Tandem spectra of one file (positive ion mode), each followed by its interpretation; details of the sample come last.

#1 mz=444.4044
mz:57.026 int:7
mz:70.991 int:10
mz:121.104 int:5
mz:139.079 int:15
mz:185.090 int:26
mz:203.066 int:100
The ion is C26H54NO4+. This scan alone may not settle the call. Some main peaks are unassigned, so the spectrum may be mixed. Retention 2048 s.

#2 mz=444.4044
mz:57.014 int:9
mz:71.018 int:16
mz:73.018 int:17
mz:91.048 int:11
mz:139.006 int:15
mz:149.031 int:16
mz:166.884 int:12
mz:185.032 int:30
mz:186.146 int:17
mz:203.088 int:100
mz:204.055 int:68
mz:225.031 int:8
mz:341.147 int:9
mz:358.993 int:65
The ion is C26H54NO4+. This scan alone may not settle the call. Some main peaks are unassigned, so the spectrum may be mixed. Retention 2049 s.

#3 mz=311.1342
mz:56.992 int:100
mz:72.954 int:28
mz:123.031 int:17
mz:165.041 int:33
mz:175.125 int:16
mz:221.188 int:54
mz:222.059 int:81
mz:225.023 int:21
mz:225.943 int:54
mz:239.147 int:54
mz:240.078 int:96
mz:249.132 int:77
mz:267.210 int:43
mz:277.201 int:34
Likely siloxane background ion. This scan alone may not settle the call. Retention 2049 s.

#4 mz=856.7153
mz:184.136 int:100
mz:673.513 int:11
Ion formula probably C50H99NO7P+. This scan alone may not settle the call. Retention 2048 s.
Peak formulas, by exact mass: 673.513 = C38H74O7P+

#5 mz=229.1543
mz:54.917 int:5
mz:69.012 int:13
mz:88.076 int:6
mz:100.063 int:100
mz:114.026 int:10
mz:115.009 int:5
Ion formula probably C11H21N2O3+. This scan alone may not settle the call. Retention 2049 s.
Peak formulas, by exact mass: 88.076 = C4H10NO+

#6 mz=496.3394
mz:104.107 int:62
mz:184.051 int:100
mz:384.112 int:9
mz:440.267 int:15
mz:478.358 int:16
Ion formula probably C24H51NO7P+. Retention 2047 s.
Peak formulas, by exact mass: 104.107 = C5H14NO+

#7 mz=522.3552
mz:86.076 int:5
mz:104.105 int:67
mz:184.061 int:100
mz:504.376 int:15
Ion formula probably C26H53NO7P+. This scan alone may not settle the call. Retention 2047 s.

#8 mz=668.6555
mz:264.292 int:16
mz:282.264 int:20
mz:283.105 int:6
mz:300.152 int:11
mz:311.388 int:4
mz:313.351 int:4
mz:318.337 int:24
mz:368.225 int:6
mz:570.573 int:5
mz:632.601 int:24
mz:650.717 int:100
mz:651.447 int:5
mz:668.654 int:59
Ion formula probably C42H86NO4+. This scan alone may not settle the call. Some main peaks are unassigned, so the spectrum may be mixed. Retention 2049 s.

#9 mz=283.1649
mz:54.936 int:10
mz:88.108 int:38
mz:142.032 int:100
Ion formula probably C14H23N2O4+. This scan alone may not settle the call. Some main peaks are unassigned, so the spectrum may be mixed. Retention 2049 s.

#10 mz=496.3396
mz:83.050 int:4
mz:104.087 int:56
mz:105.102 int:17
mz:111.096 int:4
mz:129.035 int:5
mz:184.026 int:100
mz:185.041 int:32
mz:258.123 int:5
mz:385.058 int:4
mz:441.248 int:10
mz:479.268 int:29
Ion formula probably C24H51NO7P+. This scan alone may not settle the call. Some main peaks are unassigned, so the spectrum may be mixed. Retention 2048 s.

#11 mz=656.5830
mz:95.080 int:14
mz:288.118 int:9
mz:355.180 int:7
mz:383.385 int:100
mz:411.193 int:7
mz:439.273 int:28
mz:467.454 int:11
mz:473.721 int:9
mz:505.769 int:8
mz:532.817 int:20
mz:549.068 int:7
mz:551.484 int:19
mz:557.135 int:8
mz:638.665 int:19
Ion formula probably C39H78NO6+. This ion alone may not settle the call. Retention 2049 s.

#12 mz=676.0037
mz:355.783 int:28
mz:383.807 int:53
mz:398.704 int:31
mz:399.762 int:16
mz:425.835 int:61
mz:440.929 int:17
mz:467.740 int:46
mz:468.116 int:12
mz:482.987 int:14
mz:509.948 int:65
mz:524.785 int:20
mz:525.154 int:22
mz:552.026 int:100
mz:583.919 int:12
Likely inorganic or metal-containing ion. Retention 2048 s.

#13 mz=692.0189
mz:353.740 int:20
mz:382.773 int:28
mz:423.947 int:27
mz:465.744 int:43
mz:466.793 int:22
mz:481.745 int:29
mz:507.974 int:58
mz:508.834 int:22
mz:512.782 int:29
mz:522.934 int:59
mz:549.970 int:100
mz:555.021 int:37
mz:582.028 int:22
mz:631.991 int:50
Likely inorganic or metal-containing ion. Retention 2049 s.

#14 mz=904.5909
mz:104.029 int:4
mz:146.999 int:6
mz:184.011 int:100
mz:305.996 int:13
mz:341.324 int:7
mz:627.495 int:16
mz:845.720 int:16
Ion formula probably C47H87NO13P+. This scan alone may not settle the call. Some main peaks are unassigned, so the spectrum may be mixed. Retention 2048 s.

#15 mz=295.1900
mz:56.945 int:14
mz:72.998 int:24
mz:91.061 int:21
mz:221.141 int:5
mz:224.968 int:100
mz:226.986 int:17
Likely siloxane background ion. This scan alone may not settle the call. Retention 2047 s.

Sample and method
Organism or sample type: Homo sapiens
Instrument: Orbitrap Eclipse
Study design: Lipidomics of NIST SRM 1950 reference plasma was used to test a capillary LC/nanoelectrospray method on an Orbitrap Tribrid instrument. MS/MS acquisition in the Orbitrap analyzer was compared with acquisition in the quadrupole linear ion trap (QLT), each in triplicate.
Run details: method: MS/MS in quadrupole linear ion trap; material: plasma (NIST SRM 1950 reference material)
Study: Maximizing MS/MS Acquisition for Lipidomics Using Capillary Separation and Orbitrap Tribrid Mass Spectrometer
Keywords: lipidomics, nanoLC, tribrid instrument
